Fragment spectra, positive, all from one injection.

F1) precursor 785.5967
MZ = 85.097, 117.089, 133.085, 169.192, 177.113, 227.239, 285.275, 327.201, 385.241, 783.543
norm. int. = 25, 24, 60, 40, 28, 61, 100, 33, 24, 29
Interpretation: By mass alone: 133.085 C6H13O3+. Retention time: 10.9 min.

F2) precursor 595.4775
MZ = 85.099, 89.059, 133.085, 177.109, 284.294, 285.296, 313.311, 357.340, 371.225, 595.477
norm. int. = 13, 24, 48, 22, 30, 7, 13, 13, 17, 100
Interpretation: By mass alone: 133.085 C6H13O3+, 89.059 C4H9O2+. Retention time: 10.9 min.

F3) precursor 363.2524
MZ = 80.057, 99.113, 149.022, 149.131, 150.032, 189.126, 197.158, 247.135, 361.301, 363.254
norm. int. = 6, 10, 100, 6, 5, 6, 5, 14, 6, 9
ion = -, -, C8H5O3+, C11H17+, -, C13H17O+ loss of C9H18O3, -, -, -, C22H35O4+ (precursor)
Interpretation: [M+H]+ of C22H34O4; a weak lead is Diheptyl phthalate, CCCCCCCOC(=O)c1ccccc1C(=O)OCCCCCCC or something close to it. Class: Benzene and substituted derivatives. Retention time: 10.9 min.
Possible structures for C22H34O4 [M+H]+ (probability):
  9% Diheptyl phthalate, CCCCCCCOC(=O)c1ccccc1C(=O)OCCCCCCC
  5% Diisoheptyl phthalate, CC(C)CCCCOC(=O)c1ccccc1C(=O)OCCCCC(C)C
  86% something else

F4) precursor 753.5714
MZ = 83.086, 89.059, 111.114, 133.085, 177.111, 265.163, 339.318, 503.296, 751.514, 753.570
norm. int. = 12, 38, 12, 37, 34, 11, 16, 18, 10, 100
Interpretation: Tentative composition C40H81O12+. Retention time: 10.9 min.

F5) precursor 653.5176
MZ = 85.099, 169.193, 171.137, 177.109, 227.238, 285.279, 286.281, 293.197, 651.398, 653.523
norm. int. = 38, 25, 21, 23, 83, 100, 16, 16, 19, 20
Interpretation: By mass alone: 171.137 C10H19O2+. Retention time: 11.0 min.

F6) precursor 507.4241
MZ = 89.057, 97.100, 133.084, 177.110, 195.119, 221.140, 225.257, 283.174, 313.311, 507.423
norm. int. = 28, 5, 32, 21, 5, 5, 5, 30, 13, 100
ion = -, C7H13+, -, -, -, -, C16H33+, C12H27O7+, -, C28H59O7+ (precursor)
Interpretation: Tentative composition C28H59O7+. A better scan would help confirm this. Retention time: 10.9 min.
Possible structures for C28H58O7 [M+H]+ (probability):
  24% CCCCCCCCCCCCCCCCOCCOCCOCCOCCOCCOCCO
  3% CC(C)(C)OCCCCCCCCCCCCCCOCCOCCOCCOCCOCCO
  3% CCCCCCCCOCCOCCOCCOCCOCCOCCOCCCCCCCC
  70% something else

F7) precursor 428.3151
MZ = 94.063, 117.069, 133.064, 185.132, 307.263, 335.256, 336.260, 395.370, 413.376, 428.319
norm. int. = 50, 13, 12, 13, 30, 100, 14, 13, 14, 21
ion = -, C9H9+, C9H9O+, C14H17+, -, C21H35O3+ loss of C6H7N, -, -, -, -
Interpretation: Tentative composition C27H42NO3+. Retention time: 10.9 min.

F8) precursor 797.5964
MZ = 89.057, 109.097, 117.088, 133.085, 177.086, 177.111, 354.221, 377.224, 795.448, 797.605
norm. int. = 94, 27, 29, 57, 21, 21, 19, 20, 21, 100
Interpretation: By mass alone: 133.085 C6H13O3+. Retention time: 10.9 min.

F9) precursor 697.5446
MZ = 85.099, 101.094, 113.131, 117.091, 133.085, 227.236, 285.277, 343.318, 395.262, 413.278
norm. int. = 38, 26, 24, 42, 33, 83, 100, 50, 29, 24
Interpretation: Tentative composition C37H77O11+. Retention time: 11.0 min.

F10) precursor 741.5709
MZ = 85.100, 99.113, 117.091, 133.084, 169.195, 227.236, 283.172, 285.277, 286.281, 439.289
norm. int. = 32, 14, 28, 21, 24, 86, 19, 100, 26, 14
ion = C6H13+, -, C6H13O2+, C6H13O3+, C12H25+, C15H31O+, C12H27O7+, C18H37O2+, -, C21H43O9+
Interpretation: Tentative composition C39H81O12+. Retention time: 10.9 min.
Possible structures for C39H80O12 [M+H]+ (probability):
  20% CCCCCCCCCCCCOCC(C)OCC(C)OCC(C)OCC(C)OCC(C)OCCOCCOCCOCCOCCOCCO
  80% something else

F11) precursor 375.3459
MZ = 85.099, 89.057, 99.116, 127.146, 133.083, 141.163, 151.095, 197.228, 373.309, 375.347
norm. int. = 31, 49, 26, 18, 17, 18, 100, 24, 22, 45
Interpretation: Likely formula C22H46O4 ([M+H]+, ion C22H47O4+). Retention time: 11.0 min.

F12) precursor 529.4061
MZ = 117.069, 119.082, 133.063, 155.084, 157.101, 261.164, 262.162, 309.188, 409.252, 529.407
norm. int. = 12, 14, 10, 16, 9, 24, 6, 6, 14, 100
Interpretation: Tentative composition C28H58NaO7+. Another ion of the same compound would help confirm this. Retention time: 11.0 min.

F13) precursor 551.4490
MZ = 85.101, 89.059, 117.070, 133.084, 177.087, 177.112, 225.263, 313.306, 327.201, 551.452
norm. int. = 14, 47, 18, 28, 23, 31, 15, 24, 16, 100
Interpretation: By mass alone: 117.070 C9H9+, 89.059 C4H9O2+, 85.101 C6H13+. Retention time: 10.9 min.

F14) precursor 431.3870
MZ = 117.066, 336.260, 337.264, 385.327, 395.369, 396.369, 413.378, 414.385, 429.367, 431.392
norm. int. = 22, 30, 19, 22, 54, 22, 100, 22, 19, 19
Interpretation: Tentative composition C29H51O2+. Retention time: 10.9 min.

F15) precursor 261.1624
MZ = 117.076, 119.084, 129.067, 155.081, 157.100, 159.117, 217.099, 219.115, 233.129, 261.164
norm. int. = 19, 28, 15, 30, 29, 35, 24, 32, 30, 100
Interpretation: Losses from the precursor: C2H4 to 233.129, C3H6 to 219.115. By mass alone: 157.100 C12H13+. Retention time: 10.9 min.

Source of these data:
Species named by the depositors: Sediment community
MS platform: maXis
Sample: material: sediment extract; method: maXis; extract: ethyl acetate
Data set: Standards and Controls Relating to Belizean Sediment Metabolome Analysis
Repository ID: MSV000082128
